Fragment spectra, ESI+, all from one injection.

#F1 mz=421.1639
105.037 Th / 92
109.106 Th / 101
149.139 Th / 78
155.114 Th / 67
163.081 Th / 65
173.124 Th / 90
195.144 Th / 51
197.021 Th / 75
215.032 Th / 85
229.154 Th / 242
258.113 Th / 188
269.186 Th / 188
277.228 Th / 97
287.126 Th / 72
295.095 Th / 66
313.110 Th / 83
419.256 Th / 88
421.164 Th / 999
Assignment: Tentative composition C23H26NaO6+. This ion alone may not settle the call. RT 270 s.

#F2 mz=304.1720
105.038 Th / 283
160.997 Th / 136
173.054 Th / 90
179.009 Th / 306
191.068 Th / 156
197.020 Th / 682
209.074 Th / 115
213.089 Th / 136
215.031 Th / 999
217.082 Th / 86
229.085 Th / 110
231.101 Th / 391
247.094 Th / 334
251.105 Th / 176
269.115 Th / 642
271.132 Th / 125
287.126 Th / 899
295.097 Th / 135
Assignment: No confident formula. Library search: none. RT 280 s.

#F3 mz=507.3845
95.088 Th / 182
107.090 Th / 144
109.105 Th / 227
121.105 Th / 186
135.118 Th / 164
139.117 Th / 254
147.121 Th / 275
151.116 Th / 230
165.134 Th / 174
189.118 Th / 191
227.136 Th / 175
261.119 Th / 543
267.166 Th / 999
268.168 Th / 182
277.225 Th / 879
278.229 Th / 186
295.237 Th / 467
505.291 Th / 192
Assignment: Low-mass fragments fit 135.118 C10H15+. No confident formula. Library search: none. RT 282 s.

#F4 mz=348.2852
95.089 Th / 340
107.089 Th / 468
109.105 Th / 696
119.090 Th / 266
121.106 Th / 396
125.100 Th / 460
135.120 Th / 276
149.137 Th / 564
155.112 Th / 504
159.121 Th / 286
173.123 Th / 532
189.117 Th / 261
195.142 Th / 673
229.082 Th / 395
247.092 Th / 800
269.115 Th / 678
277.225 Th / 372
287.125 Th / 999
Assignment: No confident formula. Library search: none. RT 284 s.

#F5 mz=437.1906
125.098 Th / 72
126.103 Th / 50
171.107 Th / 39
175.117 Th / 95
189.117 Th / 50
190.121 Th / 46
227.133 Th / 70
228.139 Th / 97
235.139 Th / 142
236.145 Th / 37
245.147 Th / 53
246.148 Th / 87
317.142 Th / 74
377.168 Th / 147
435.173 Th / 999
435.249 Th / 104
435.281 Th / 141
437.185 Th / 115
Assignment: Precursor loses C2H4O2 to 377.168. Ranked ion formulas (unconfirmed): C25H29N2O3S+ 0.08. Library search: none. RT 288 s.

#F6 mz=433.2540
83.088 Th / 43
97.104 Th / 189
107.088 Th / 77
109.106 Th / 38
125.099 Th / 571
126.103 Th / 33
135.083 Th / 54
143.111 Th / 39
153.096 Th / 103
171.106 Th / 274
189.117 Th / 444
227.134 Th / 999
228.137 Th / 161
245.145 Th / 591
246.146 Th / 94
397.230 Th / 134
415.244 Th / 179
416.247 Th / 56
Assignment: Precursor loses H2O to 415.244, 2 H2O to 397.230. No confident formula. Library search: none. RT 293 s.

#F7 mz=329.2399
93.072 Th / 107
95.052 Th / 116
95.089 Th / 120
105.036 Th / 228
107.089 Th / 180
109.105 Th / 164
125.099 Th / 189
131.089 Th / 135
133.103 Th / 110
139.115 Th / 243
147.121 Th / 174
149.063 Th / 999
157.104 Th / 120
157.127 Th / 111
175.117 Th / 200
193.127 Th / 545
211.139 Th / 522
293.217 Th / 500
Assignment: Precursor loses 2 H2O to 293.217. Low-mass fragments fit 93.072 C7H9+. No confident formula. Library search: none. RT 298 s.

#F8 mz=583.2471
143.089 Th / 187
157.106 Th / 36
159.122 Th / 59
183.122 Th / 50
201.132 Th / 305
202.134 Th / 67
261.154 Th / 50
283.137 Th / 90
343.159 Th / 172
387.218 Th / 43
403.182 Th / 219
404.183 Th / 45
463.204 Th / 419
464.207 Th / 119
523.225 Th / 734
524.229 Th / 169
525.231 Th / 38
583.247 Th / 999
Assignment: Precursor loses C2H4O2 to 523.225, C6H12O6 to 403.182. No confident formula. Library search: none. RT 301 s.

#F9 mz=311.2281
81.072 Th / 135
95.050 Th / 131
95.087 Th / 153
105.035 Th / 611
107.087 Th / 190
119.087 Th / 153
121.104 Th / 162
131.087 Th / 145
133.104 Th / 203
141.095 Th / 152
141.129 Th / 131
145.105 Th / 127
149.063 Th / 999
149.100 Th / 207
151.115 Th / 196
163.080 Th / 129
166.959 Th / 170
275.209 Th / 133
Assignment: Precursor loses 2 H2O to 275.209. Low-mass fragments fit 107.087 C8H11+, 95.087 C7H11+, 81.072 C6H9+. No confident formula. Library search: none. RT 304 s.

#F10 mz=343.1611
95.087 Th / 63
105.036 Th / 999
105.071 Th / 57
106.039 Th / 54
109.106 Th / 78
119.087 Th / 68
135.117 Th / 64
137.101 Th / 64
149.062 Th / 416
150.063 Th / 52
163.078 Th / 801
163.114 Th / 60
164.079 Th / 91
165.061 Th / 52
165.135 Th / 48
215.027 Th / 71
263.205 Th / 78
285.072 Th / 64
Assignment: Tentative composition C20H24ClN2O+. This scan alone may not settle the call. (p = 0.59). RT 307 s.
Fragment ions: 215.027 C13H8ClO+; 135.117 C10H15+; 119.087 C9H11+; 105.071 C8H9+; 95.087 C7H11+

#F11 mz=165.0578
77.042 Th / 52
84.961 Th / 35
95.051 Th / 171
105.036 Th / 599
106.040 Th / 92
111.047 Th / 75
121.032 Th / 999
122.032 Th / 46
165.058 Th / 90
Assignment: Precursor loses C2H4O2 to 105.036. Ranked ion formulas (unconfirmed): C6H13O3S+ 0.28. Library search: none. RT 308 s.

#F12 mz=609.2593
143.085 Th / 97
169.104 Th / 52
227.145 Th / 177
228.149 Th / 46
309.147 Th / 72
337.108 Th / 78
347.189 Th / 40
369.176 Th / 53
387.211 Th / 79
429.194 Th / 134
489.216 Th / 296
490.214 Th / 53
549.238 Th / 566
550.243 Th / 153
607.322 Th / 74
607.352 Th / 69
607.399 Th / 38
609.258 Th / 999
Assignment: Likely formula C28H42O13 ([M+Na]+, ion C28H42NaO13+). This scan alone may not settle the call. (p = 0.86). RT 314 s.
Fragment ions: 609.258 precursor; 429.194 C17H33O12+; 387.211 C21H32NaO5+; 369.176 C15H29O10+; 347.189 C20H27O5+; 337.108 C11H22NaO10+; 227.145 C16H19O+

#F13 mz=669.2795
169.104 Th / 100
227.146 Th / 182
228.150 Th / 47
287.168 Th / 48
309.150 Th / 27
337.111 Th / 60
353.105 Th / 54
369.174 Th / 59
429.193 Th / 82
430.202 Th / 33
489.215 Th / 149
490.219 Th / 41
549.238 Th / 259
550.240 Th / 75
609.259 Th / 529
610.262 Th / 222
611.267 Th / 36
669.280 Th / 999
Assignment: Tentative composition C30H46NaO15+. (p = 0.69). RT 317 s.
Fragment ions: 669.280 precursor; 369.174 C15H29O10+

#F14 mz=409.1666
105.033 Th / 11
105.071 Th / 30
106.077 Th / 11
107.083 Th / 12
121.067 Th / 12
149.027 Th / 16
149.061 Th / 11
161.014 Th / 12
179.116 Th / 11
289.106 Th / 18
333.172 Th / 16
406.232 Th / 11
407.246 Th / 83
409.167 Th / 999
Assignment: Tentative composition C22H26NaO6+. This scan alone may not settle the call. RT 319 s.

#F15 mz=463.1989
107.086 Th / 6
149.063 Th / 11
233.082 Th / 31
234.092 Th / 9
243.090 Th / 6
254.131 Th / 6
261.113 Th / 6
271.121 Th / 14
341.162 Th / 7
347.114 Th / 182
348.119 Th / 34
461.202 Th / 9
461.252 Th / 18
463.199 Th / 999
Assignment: Likely formula C22H32O9 ([M+Na]+, ion C22H32NaO9+). This scan alone may not settle the call. (p = 0.75). RT 319 s.
Fragment ions: 463.199 precursor; 347.114 C16H20NaO7+; 271.121 C13H19O6+; 233.082 C13H13O4+

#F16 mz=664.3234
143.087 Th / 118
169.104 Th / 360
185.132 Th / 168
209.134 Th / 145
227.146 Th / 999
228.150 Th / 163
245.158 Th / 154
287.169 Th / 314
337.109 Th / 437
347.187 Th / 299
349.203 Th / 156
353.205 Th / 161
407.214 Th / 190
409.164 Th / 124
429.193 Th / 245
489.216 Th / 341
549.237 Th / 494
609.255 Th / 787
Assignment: Tentative composition C30H50NO15+. This ion alone may not settle the call. (p = 0.60). RT 321 s.
Fragment ions: 549.237 C28H37O11+; 489.216 C19H37O14+; 429.193 C17H33O12+; 349.203 C20H29O5+; 347.187 C20H27O5+; 337.109 C20H17O5+; 227.146 C16H19O+; 209.134 C16H17+; 185.132 C14H17+; 143.087 C11H11+

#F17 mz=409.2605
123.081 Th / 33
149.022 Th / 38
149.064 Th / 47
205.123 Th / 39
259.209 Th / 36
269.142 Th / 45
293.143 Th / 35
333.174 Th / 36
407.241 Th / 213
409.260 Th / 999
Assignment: Tentative composition C23H37O6+. This scan alone may not settle the call. RT 322 s.

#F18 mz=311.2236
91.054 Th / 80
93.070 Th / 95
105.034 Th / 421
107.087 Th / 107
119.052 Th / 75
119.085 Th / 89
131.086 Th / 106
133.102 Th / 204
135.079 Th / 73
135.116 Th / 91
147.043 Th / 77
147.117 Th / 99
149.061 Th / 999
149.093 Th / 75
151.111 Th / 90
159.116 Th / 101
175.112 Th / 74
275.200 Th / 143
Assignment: Tentative composition C18H31O4+. (p = 0.82). RT 329 s.
Fragment ions: 275.200 C18H27O2+ loss of 2 H2O; 159.116 C12H15+; 151.111 C10H15O+; 149.061 C9H9O2+; 147.117 C11H15+; 147.043 C9H7O2+; 135.116 C10H15+; 135.079 C9H11O+; 133.102 C10H13+; 131.086 C10H11+; 119.085 C9H11+; 107.087 C8H11+; 105.034 C7H5O+; 93.070 C7H9+; 91.054 C7H7+

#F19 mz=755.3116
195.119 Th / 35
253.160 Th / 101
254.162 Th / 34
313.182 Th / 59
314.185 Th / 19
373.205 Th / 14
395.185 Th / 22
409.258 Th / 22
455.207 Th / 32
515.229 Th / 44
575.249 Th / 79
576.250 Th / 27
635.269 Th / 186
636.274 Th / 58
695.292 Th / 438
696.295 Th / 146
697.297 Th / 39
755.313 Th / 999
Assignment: Tentative composition C34H52NaO17+. (p = 0.67). RT 331 s.
Fragment ions: 755.313 precursor; 575.249 C28H40NaO11+; 253.160 C18H21O+; 195.119 C15H15+

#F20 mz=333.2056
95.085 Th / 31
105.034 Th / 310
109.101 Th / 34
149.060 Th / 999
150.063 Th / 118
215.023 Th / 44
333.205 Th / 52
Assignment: Tentative composition C20H29O4+. This scan alone may not settle the call. (p = 0.80). RT 334 s.
Fragment ions: 333.205 precursor; 149.060 C9H9O2+; 105.034 C7H5O+

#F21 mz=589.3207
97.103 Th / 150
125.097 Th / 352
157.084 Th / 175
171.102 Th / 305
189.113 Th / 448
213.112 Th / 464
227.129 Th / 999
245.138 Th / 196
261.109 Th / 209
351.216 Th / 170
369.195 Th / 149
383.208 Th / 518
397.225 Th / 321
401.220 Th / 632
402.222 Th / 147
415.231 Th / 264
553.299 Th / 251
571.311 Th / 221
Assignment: Tentative composition C29H49O12+. RT 337 s.
Fragment ions: 571.311 C29H47O11+ loss of H2O; 553.299 C29H45O10+ loss of 2 H2O; 415.231 C21H35O8+; 401.220 C20H33O8+; 397.225 C21H33O7+; 383.208 C20H31O7+; 369.195 C19H29O7+; 351.216 C20H31O5+; 245.138 C12H21O5+; 227.129 C12H19O4+; 213.112 C11H17O4+; 189.113 C9H17O4+; 171.102 C9H15O3+; 125.097 C8H13O+; 97.103 C7H13+

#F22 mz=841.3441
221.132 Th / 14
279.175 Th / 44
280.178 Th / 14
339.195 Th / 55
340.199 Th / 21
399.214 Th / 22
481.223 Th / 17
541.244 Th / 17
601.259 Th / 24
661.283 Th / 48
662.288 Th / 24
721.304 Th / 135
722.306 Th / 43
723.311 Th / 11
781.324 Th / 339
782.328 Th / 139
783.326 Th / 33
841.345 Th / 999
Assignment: Precursor loses C2H4O2 to 781.324, C6H12O6 to 661.283. No confident formula. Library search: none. RT 340 s.

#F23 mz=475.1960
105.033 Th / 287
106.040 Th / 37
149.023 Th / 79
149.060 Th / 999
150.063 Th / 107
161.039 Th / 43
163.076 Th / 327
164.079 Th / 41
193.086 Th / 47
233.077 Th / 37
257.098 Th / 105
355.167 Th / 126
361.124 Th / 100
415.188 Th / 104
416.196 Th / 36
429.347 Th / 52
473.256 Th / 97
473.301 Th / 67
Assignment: Likely formula C25H30O9 ([M+H]+, ion C25H31O9+). Class: Benzene and substituted derivatives. This ion alone may not settle the call. (p = 0.86). RT 340 s.
Fragment ions: 257.098 C19H13O+; 193.086 C11H13O3+; 163.076 C10H11O2+; 149.060 C9H9O2+; 149.023 C8H5O3+; 105.033 C7H5O+

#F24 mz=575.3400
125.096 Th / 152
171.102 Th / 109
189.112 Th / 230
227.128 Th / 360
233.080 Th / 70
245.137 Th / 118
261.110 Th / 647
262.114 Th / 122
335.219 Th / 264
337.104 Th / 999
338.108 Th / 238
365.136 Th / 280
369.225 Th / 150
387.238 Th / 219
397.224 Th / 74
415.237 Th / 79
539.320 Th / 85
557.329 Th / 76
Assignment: Tentative composition C29H51O11+. (p = 0.72). RT 343 s.
Fragment ions: 557.329 C29H49O10+ loss of H2O; 539.320 C29H47O9+ loss of 2 H2O; 415.237 C21H35O8+; 397.224 C21H33O7+; 387.238 C20H35O7+; 369.225 C20H33O6+; 335.219 C20H31O4+; 261.110 C15H17O4+; 245.137 C12H21O5+; 233.080 C13H13O4+; 227.128 C12H19O4+; 189.112 C9H17O4+; 171.102 C9H15O3+; 125.096 C8H13O+

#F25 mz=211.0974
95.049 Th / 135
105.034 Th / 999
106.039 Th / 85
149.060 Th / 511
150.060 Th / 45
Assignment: Likely 2-(2-Hydroxyethoxy)ethyl benzoate, O=C(OCCOCCO)c1ccccc1 (C11H14O4, [M+H]+). Class: Benzene and substituted derivatives. (p = 0.75). RT 344 s.
Ranked candidates for C11H14O4 [M+H]+: 2-(2-Hydroxyethoxy)ethyl benzoate, O=C(OCCOCCO)c1ccccc1 0.75; not listed 0.25
Fragment ions: 149.060 C9H9O2+ loss of C2H6O2; 105.034 C7H5O+ benzoyl; 95.049 C6H7O+

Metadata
Species: Homo sapiens
Acquired on: maXis
Preparation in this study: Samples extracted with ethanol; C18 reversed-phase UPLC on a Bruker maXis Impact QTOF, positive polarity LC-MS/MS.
Method: C18 RP-UPLC maXis Impact positive mode
Material: skin swab
Clinical group: healthy late preterm infant
